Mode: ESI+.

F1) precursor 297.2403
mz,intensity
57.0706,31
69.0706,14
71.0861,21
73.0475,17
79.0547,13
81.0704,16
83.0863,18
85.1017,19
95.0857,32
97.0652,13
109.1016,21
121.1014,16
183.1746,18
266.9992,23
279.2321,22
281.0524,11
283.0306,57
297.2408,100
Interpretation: Ion formula C16H34NaO3+; adduct and structure open. This ion alone may not settle the call. Retention time: 12.2 min.
Annotated peaks: 57.0706 C4H9+ | 69.0706 C5H9+ | 71.0861 C5H11+ | 79.0547 C6H7+ | 81.0704 C6H9+ | 83.0863 C6H11+ | 85.1017 C6H13+ | 95.0857 C7H11+ | 97.0652 C6H9O+ | 109.1016 C8H13+ | 121.1014 C9H13+ | 183.1746 C12H23O+ | 297.2408 C16H34NaO3+ precursor

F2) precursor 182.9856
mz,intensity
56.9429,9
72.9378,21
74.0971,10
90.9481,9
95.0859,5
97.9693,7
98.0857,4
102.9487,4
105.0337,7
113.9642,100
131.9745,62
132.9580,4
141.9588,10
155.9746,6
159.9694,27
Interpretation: Likely inorganic or metal-containing ion. Retention time: 12.5 min.

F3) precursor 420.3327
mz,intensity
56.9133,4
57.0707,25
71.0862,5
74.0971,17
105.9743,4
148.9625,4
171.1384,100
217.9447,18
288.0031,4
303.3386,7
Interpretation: Tentatively Triethylene glycol bis(2-ethylhexanoate), CCCCC(CC)C(=O)OCCOCCOCCOC(=O)C(CC)CCCC (C22H42O6, [M+NH4]+). Retention time: 12.6 min.
Structure candidates for C22H42O6 [M+NH4]+, most likely first: Triethylene glycol bis(2-ethylhexanoate), CCCCC(CC)C(=O)OCCOCCOCCOC(=O)C(CC)CCCC 59% | something else 41%
Annotated peaks: 57.0707 C4H9+ | 71.0862 C5H11+ | 171.1384 C10H19O2+

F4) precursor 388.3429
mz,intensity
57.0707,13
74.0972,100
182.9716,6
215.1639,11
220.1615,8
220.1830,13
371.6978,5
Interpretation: Best ion formula, uncertain: C22H46NO4+. Retention time: 12.6 min.
Annotated peaks: 57.0707 C4H9+ | 74.0972 C4H12N+ | 215.1639 C12H23O3+

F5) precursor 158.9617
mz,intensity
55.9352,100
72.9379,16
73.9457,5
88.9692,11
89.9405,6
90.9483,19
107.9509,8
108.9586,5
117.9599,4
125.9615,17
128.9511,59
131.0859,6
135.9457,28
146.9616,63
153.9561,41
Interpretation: Likely inorganic or metal-containing ion. Retention time: 12.9 min.

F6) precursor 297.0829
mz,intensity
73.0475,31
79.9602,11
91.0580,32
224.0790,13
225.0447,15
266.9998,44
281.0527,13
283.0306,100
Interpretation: Probably not a sample metabolite as such: iron adduct ion, FeC10H25O4S+. Retention time: 13.3 min.

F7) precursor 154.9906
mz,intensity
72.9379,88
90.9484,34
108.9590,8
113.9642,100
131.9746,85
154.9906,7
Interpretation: Likely inorganic or metal-containing ion. Retention time: 13.3 min.

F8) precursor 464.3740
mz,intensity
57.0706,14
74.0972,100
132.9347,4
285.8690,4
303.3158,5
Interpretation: Best ion formula, uncertain: C28H50NO4+. Retention time: 13.6 min.
Annotated peaks: 57.0706 C4H9+ | 74.0972 C4H12N+

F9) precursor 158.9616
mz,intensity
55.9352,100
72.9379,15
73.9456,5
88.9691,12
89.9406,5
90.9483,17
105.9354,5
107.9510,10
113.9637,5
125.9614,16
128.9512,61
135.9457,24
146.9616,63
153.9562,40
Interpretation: Likely inorganic or metal-containing ion. Retention time: 13.7 min.

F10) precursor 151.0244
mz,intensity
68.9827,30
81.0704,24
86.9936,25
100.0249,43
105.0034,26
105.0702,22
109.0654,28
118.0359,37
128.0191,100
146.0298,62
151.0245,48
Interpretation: Formula: undetermined. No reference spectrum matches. Retention time: 13.8 min.

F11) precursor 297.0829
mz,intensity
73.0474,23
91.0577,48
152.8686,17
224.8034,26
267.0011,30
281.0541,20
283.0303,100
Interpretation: Probably not a sample metabolite as such: iron adduct ion, FeC10H25O4S+. Retention time: 13.9 min.

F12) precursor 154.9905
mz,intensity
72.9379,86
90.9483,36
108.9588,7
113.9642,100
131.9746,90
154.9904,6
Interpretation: Likely inorganic or metal-containing ion. Retention time: 13.9 min.

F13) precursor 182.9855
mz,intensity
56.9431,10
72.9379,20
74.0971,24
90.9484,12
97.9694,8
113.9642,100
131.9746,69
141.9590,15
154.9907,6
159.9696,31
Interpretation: Likely inorganic or metal-containing ion. Retention time: 14.1 min.

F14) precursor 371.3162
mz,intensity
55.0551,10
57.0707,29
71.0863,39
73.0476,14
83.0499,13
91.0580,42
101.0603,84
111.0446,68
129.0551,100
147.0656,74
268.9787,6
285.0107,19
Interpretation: [M+H]+ of C22H42O4, probably Di(2-ethylhexyl) adipate, CCCCC(CC)COC(=O)CCCCC(=O)OCC(CC)CCCC. Retention time: 14.2 min.
Structure candidates for C22H42O4 [M+H]+, most likely first: Di(2-ethylhexyl) adipate, CCCCC(CC)COC(=O)CCCCC(=O)OCC(CC)CCCC 87% | something else 13%
Annotated peaks: 55.0551 C4H7+ | 57.0707 C4H9+ from *CCCC | 71.0863 C5H11+ | 83.0499 C5H7O+ | 101.0603 C5H9O2+ | 111.0446 C6H7O2+ | 129.0551 C6H9O3+ | 147.0656 C6H11O4+

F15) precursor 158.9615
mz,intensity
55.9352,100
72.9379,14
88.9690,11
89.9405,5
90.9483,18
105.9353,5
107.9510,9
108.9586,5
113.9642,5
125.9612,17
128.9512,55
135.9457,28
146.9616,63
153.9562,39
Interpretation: Likely inorganic or metal-containing ion. Retention time: 14.3 min.

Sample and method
Mass spectrometer: Q Exactive HF
Run type: standard
Title: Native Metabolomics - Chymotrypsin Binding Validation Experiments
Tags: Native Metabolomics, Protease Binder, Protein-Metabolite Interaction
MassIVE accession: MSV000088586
